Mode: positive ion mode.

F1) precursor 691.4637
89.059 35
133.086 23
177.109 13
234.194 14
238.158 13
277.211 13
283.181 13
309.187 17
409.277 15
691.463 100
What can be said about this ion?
Best ion formula, uncertain: C36H67O12+. A better scan would help confirm this. Eluted at 569 s.

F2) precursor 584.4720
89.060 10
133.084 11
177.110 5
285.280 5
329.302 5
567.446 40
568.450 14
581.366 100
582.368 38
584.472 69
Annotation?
Ion C30H66NO9+, likely [M+NH4]+ of C30H62O9; structure open. Much of the strong signal is not assigned to this ion. Eluted at 571 s.

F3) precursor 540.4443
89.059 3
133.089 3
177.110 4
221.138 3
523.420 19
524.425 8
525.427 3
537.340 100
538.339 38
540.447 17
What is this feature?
Best ion formula, uncertain: C28H62NO8+. Much of the strong signal is not assigned to this ion. Eluted at 571 s.

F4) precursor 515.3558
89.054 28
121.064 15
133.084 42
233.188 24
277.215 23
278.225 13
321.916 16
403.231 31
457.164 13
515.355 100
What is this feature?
Best ion formula, uncertain: C28H51O8+. Eluted at 571 s.

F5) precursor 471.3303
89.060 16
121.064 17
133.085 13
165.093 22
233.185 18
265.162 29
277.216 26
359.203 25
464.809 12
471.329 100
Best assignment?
Best ion formula, uncertain: C26H47O7+. Eluted at 571 s.

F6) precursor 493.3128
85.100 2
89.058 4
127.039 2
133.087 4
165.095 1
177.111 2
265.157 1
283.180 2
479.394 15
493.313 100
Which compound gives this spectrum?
The ion is C26H46NaO7+. Another ion of the same compound would help confirm this. Eluted at 573 s.

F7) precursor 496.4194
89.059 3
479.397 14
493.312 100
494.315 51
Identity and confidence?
The ion is C26H58NO7+. A better scan would help confirm this. Much of the strong signal is not assigned to this ion. Eluted at 576 s.

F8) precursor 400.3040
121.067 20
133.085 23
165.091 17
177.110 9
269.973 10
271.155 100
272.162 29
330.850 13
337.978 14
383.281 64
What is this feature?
The ion is C22H42NO5+. A better scan would help confirm this. Confidence 0.93. Eluted at 582 s.
Peak formulas, by exact mass: m/z 165.091 C10H13O2+; m/z 271.155 C14H23O5+; m/z 383.281 C22H39O5+ (loss of NH3)

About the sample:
Species: Citrus sinensis
Acquired on: maXis 4G
Sample metadata: material: leaf; extract: ethanol (100%)
Project: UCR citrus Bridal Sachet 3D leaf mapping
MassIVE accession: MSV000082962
